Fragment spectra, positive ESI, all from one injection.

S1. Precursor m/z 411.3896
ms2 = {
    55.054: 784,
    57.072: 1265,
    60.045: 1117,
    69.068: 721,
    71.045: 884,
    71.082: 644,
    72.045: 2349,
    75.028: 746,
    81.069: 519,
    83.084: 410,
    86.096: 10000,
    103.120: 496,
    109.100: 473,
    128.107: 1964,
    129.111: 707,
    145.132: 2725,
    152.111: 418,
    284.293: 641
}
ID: By mass alone: 86.096 C5H12N+, 72.045 C3H6NO+, 60.045 C2H6NO+, 55.054 C4H7+. Possible markers: 86.096 (leucine or isoleucine immonium). Tentative formulas, best first: C25H51N2O2+ (61% of fragment height). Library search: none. Elutes at 3.5 min.

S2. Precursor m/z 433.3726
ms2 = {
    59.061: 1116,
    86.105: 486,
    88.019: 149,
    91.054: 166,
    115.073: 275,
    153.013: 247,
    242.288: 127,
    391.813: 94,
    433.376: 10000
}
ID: Ion C25H50N2NaO2+, likely [M+Na]+ of C25H50N2O2; structure open. Another ion of the same compound would help confirm this. (p = 0.86). Elutes at 3.6 min.
Peak formulas, by exact mass: 59.061 C2H7N2+; 91.054 C7H7+; 115.073 C6H11O2+; 433.376 C25H50N2NaO2+ precursor

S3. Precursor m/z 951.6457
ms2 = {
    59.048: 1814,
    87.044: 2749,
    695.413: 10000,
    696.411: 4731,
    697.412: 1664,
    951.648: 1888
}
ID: By mass alone: 87.044 C4H7O2+, 59.048 C3H7O+. No formula scored well. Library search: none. Elutes at 3.6 min.

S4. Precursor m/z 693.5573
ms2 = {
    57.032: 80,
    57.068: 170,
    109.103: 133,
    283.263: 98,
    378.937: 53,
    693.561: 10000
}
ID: Tentative composition C40H78NaO7+. A better scan would help confirm this. Elutes at 3.6 min.

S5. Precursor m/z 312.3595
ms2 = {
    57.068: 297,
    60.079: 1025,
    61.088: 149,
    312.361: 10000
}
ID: Ion formula C21H46N+; adduct and structure open. Elutes at 3.6 min.

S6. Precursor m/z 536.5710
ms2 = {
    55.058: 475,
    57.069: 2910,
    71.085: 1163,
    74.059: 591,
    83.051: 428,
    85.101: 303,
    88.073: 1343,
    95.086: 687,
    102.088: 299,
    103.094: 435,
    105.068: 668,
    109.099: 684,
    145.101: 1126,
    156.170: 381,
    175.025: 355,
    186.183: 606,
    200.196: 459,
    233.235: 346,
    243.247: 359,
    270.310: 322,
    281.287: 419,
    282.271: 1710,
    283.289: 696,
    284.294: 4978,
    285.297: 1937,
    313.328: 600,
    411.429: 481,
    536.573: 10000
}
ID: Ion C36H74NO+, likely [M+H]+ of C36H73NO; structure open. Class: Fatty Acyls. A better scan would help confirm this. (p = 0.91). Elutes at 3.6 min.
Peak formulas, by exact mass: 57.069 C4H9+; 71.085 C5H11+; 74.059 C3H8NO+; 85.101 C6H13+; 95.086 C7H11+; 186.183 C11H24NO+; 284.294 C18H38NO+; 536.573 C36H74NO+ precursor
Candidates for C36H73NO [M+H]+, with the chance of each: 30% N-octadecyloctadecanamide, CCCCCCCCCCCCCCCCCCNC(=O)CCCCCCCCCCCCCCCCC; 5% CCCCCCCCCCCCCCCCCCNC(=O)CCCCCCCCCCCCCCC(C)C (in silico); 4% 16-methyl-N-(16-methylheptadecyl)heptadecanamide, CC(C)CCCCCCCCCCCCCCCNC(=O)CCCCCCCCCCCCCCC(C)C; 61% not listed

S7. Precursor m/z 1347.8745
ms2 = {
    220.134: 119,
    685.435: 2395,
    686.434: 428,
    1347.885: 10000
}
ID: Ion formula C84H126NaO8P2+; adduct and structure open. Another ion of the same compound would help confirm this. Elutes at 3.8 min.

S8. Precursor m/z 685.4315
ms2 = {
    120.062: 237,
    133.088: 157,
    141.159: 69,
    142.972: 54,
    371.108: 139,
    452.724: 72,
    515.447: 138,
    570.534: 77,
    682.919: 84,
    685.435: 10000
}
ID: Ion formula C42H63NaO4P+; adduct and structure open. Another ion of the same compound would help confirm this. Elutes at 3.9 min.

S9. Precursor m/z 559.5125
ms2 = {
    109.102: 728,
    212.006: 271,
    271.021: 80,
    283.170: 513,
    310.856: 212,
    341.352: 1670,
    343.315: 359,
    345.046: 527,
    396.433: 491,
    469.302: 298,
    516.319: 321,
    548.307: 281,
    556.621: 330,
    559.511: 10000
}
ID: Ion formula C34H68N2NaO2+; adduct and structure open. Another ion of the same compound would help confirm this. Elutes at 4.0 min.

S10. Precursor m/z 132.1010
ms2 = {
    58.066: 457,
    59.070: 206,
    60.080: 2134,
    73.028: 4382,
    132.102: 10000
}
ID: Ion C6H14NO2+, likely [M+H]+ of C6H13NO2; structure open. (p = 0.77). Elutes at 4.0 min.
Peak formulas, by exact mass: 58.066 C3H8N+ (loss of C3H6O2); 60.080 C3H10N+ (loss of C3H4O2); 73.028 C3H5O2+ (loss of C3H9N); 132.102 C6H14NO2+ precursor

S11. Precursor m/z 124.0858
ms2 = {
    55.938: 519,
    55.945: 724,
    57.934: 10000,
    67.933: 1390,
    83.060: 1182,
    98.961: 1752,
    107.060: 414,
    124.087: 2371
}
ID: Tentative composition C6H10N3+. Much of the strong signal is not assigned to this ion. Elutes at 4.0 min.

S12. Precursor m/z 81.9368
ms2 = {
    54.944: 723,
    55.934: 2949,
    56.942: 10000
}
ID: Likely inorganic or metal-containing ion. (p = 0.80). Elutes at 4.1 min.

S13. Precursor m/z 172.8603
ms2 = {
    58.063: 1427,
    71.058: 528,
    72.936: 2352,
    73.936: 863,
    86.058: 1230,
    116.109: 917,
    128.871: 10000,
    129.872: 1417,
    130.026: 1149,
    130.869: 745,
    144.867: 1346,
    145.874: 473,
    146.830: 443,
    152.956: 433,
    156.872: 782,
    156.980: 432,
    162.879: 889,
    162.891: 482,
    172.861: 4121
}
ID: Likely inorganic or metal-containing ion. A better scan would help confirm this. (p = 0.78). Elutes at 4.2 min.

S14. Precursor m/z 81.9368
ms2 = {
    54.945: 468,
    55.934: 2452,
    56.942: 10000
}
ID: Likely inorganic or metal-containing ion. (p = 0.80). Elutes at 4.2 min.

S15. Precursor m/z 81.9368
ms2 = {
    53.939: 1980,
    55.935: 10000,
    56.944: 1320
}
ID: Likely inorganic or metal-containing ion. (p = 0.80). Elutes at 4.2 min.

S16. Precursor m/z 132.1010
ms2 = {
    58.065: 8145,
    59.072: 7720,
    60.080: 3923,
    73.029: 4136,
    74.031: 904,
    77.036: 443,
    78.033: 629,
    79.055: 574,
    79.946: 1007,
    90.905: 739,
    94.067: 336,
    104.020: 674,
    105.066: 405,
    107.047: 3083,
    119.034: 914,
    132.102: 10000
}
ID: Tentatively Beta-alanine betaine, C[N+](C)(C)CCC(=O)[O-] or a related isomer (C6H13NO2, [M+H]+). (p = 0.52). Elutes at 4.4 min.
Peak formulas, by exact mass: 58.065 C3H8N+ (loss of C3H6O2); 60.080 C3H10N+ (loss of C3H4O2); 73.029 C3H5O2+ (loss of C3H9N); 79.055 C6H7+ (loss of 2 H2O + NH3); 132.102 C6H14NO2+ precursor
Candidates for C6H13NO2 [M+H]+, with the chance of each: 44% Beta-alanine betaine, C[N+](C)(C)CCC(=O)[O-]; 56% not listed

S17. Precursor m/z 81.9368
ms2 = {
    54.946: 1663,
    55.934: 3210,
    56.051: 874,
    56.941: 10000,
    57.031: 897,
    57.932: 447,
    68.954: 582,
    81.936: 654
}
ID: Likely inorganic or metal-containing ion. (p = 0.80). Elutes at 4.5 min.

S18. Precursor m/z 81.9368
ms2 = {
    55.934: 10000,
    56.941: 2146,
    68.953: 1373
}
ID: Likely inorganic or metal-containing ion. (p = 0.80). Elutes at 4.5 min.

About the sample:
Source: Antarctic bacteria
Mass spectrometer: Agilent QTOF
Data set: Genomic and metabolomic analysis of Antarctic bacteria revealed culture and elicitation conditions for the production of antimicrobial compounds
